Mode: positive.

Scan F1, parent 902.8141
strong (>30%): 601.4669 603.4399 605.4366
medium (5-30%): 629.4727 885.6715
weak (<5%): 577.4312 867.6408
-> Tentative composition C57H108NO6+. A better scan would help confirm this. Some main peaks are unassigned, so the spectrum may be mixed. RT 28.2 min.

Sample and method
Species: Homo sapiens
Instrument: LTQ Velos ETD
Preparation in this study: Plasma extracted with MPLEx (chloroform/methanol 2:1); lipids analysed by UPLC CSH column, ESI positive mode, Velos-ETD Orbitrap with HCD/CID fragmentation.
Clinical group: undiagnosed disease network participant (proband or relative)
Material: blood plasma
Method: LC-MS/MS lipidomics, positive mode
Study: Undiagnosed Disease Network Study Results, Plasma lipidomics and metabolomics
